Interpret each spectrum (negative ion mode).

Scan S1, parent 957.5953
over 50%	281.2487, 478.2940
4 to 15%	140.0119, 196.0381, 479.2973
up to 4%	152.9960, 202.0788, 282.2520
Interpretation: Ion formula probably C46H91N2O14P2-. Class: Glycerophospholipids. Estimated probability 0.83.
Assigned peaks: m/z 140.0119 C2H7NO4P- | m/z 196.0381 C5H11NO5P- | m/z 281.2487 C18H33O2- | m/z 478.2940 C23H45NO7P-

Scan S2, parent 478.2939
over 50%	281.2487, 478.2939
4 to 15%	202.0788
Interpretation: Tentatively the lipid LPE 18:1 (C23H46NO7P, [M-H]-). This scan alone may not settle the call. Estimated probability 0.52.
Assigned peaks: m/z 281.2487 C18H33O2- | m/z 478.2939 C23H45NO7P- precursor

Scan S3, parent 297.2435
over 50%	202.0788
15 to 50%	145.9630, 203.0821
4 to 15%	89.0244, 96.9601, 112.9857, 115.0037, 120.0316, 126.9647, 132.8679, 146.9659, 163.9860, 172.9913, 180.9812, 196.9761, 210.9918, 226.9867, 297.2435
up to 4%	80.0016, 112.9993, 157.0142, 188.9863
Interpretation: The ion is C18H33O3-. This scan alone may not settle the call. Much of the strong signal is not assigned to this ion.

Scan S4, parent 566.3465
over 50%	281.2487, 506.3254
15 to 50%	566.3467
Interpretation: Tentatively the lipid LPC 18:1 (C26H52NO7P, [M+HCOO]-). Estimated probability 0.50.
Assigned peaks: m/z 281.2487 C18H33O2- | m/z 506.3254 C25H49NO7P- (C2H4O2 lost) | m/z 566.3467 C27H53NO9P- precursor

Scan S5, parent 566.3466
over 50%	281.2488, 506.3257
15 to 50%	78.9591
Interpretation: Likely formula C26H52NO7P ([M+HCOO]-, ion C27H53NO9P-). Class: Glycerophospholipids. Estimated probability 0.98.
Assigned peaks: m/z 78.9591 O3P- | m/z 281.2488 C18H33O2- | m/z 506.3257 C25H49NO7P- (C2H4O2 lost)

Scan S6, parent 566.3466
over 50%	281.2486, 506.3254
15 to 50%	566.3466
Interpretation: Tentatively the lipid LPC 18:1 (C26H52NO7P, [M+HCOO]-). Estimated probability 0.50.
Assigned peaks: m/z 281.2486 C18H33O2- | m/z 506.3254 C25H49NO7P- (C2H4O2 lost) | m/z 566.3466 C27H53NO9P- precursor

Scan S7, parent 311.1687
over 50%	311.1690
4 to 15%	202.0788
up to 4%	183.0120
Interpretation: Likely formula C17H28O3S ([M-H]-, ion C17H27O3S-).

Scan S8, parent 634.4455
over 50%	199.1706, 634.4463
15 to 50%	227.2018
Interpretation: Likely formula C33H66NO8P ([M-H]-, ion C33H65NO8P-). Class: Glycerophospholipids. Estimated probability 0.99.
Candidates for C33H66NO8P [M-H]-, with the chance of each: CCCCCCCCCCCCCC(=O)OC(COC(=O)CCCCCCCCCCC)COP(=O)(O)OCCN(C)C (in silico) 6% | CCCCCCCCCCCCCC(=O)OCC(COP(=O)(O)OCCN(C)C)OC(=O)CCCCCCCCCCC (in silico) 4% | not listed 90%
Assigned peaks: m/z 199.1706 C12H23O2- | m/z 227.2018 C14H27O2- | m/z 634.4463 C33H65NO8P- precursor

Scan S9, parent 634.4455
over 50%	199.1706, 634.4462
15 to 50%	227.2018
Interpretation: Likely formula C33H66NO8P ([M-H]-, ion C33H65NO8P-). Class: Glycerophospholipids. Estimated probability 0.99.
Candidates for C33H66NO8P [M-H]-, with the chance of each: CCCCCCCCCCCCCC(=O)OC(COC(=O)CCCCCCCCCCC)COP(=O)(O)OCCN(C)C (in silico) 6% | CCCCCCCCCCCCCC(=O)OCC(COP(=O)(O)OCCN(C)C)OC(=O)CCCCCCCCCCC (in silico) 4% | not listed 90%
Assigned peaks: m/z 199.1706 C12H23O2- | m/z 227.2018 C14H27O2- | m/z 634.4462 C33H65NO8P- precursor

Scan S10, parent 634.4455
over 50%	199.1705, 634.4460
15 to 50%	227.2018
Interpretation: Likely formula C33H66NO8P ([M-H]-, ion C33H65NO8P-). Class: Glycerophospholipids. Estimated probability 0.99.
Candidates for C33H66NO8P [M-H]-, with the chance of each: CCCCCCCCCCCCCC(=O)OC(COC(=O)CCCCCCCCCCC)COP(=O)(O)OCCN(C)C (in silico) 6% | CCCCCCCCCCCCCC(=O)OCC(COP(=O)(O)OCCN(C)C)OC(=O)CCCCCCCCCCC (in silico) 4% | not listed 90%
Assigned peaks: m/z 199.1705 C12H23O2- | m/z 227.2018 C14H27O2- | m/z 634.4460 C33H65NO8P- precursor

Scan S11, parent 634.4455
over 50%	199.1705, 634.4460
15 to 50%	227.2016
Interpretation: Likely formula C33H66NO8P ([M-H]-, ion C33H65NO8P-). Class: Glycerophospholipids. Estimated probability 0.99.
Candidates for C33H66NO8P [M-H]-, with the chance of each: CCCCCCCCCCCCCC(=O)OC(COC(=O)CCCCCCCCCCC)COP(=O)(O)OCCN(C)C (in silico) 6% | CCCCCCCCCCCCCC(=O)OCC(COP(=O)(O)OCCN(C)C)OC(=O)CCCCCCCCCCC (in silico) 4% | not listed 90%
Assigned peaks: m/z 199.1705 C12H23O2- | m/z 227.2016 C14H27O2- | m/z 634.4460 C33H65NO8P- precursor

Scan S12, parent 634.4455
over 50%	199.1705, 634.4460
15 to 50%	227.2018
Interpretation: Likely formula C33H66NO8P ([M-H]-, ion C33H65NO8P-). Class: Glycerophospholipids. Estimated probability 0.99.
Candidates for C33H66NO8P [M-H]-, with the chance of each: CCCCCCCCCCCCCC(=O)OC(COC(=O)CCCCCCCCCCC)COP(=O)(O)OCCN(C)C (in silico) 6% | CCCCCCCCCCCCCC(=O)OCC(COP(=O)(O)OCCN(C)C)OC(=O)CCCCCCCCCCC (in silico) 4% | not listed 90%
Assigned peaks: m/z 199.1705 C12H23O2- | m/z 227.2018 C14H27O2- | m/z 634.4460 C33H65NO8P- precursor

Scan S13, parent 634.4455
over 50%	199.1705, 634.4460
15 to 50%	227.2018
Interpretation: Likely formula C33H66NO8P ([M-H]-, ion C33H65NO8P-). Class: Glycerophospholipids. Estimated probability 0.99.
Candidates for C33H66NO8P [M-H]-, with the chance of each: CCCCCCCCCCCCCC(=O)OC(COC(=O)CCCCCCCCCCC)COP(=O)(O)OCCN(C)C (in silico) 6% | CCCCCCCCCCCCCC(=O)OCC(COP(=O)(O)OCCN(C)C)OC(=O)CCCCCCCCCCC (in silico) 4% | not listed 90%
Assigned peaks: m/z 199.1705 C12H23O2- | m/z 227.2018 C14H27O2- | m/z 634.4460 C33H65NO8P- precursor

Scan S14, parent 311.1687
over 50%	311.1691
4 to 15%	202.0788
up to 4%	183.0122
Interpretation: Likely formula C17H28O3S ([M-H]-, ion C17H27O3S-).

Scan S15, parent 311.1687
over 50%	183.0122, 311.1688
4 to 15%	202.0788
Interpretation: Likely formula C17H28O3S ([M-H]-, ion C17H27O3S-). Class: Benzene and substituted derivatives. This scan alone may not settle the call. Estimated probability 0.93.
Candidates for C17H28O3S [M-H]-, with the chance of each: 4-undecan-2-ylbenzenesulfonic acid, CCCCCCCCCC(C)c1ccc(S(=O)(=O)O)cc1 17% | not listed 83%
Assigned peaks: m/z 183.0122 C8H7O3S- | m/z 311.1688 C17H27O3S- precursor

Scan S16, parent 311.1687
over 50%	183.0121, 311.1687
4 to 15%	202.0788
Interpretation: Likely formula C17H28O3S ([M-H]-, ion C17H27O3S-). Class: Benzene and substituted derivatives. This scan alone may not settle the call. Estimated probability 0.92.
Candidates for C17H28O3S [M-H]-, with the chance of each: 4-undecan-2-ylbenzenesulfonic acid, CCCCCCCCCC(C)c1ccc(S(=O)(=O)O)cc1 17% | not listed 83%
Assigned peaks: m/z 183.0121 C8H7O3S- | m/z 311.1687 C17H27O3S- precursor

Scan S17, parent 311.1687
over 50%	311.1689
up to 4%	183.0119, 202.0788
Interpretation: Likely formula C17H28O3S ([M-H]-, ion C17H27O3S-). Class: Benzene and substituted derivatives. Estimated probability 0.74.
Assigned peaks: m/z 183.0119 C8H7O3S- | m/z 311.1689 C17H27O3S- precursor

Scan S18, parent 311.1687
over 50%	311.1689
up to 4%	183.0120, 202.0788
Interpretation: Likely formula C17H28O3S ([M-H]-, ion C17H27O3S-). Class: Benzene and substituted derivatives. Estimated probability 0.74.
Assigned peaks: m/z 183.0120 C8H7O3S- | m/z 311.1689 C17H27O3S- precursor

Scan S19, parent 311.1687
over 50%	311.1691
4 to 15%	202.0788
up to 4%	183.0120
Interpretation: Likely formula C17H28O3S ([M-H]-, ion C17H27O3S-).

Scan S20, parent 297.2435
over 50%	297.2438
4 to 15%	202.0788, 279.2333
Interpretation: The ion is C18H33O3-. This scan alone may not settle the call.

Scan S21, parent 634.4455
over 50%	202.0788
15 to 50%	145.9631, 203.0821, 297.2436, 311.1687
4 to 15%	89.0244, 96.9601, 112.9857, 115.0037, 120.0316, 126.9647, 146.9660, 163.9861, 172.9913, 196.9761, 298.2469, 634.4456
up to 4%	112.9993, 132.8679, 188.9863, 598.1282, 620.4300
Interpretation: Tentatively the lipid PC 25:0 (C33H66NO8P, [M-H]-). Estimated probability 0.50.
Assigned peaks: m/z 89.0244 C3H5O3- | m/z 115.0037 C4H3O4- | m/z 297.2436 C18H33O3- | m/z 634.4456 C33H65NO8P- precursor

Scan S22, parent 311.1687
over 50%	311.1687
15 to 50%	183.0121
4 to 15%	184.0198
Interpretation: [M-H]- of C17H28O3S; a weak lead is 4-undecan-2-ylbenzenesulfonic acid, CCCCCCCCCC(C)c1ccc(S(=O)(=O)O)cc1 or something close to it. Class: Benzene and substituted derivatives. Estimated probability 0.52.
Candidates for C17H28O3S [M-H]-, with the chance of each: 4-undecan-2-ylbenzenesulfonic acid, CCCCCCCCCC(C)c1ccc(S(=O)(=O)O)cc1 16% | 4-undecan-3-ylbenzenesulfonic acid, CCCCCCCCC(CC)c1ccc(S(=O)(=O)O)cc1 5% | C11-LAS, CCCCCCC(CCCC)c1ccc(S(=O)(=O)O)cc1 4% | not listed 75%
Assigned peaks: m/z 183.0121 C8H7O3S- | m/z 184.0198 C8H8O3S-• | m/z 311.1687 C17H27O3S- precursor
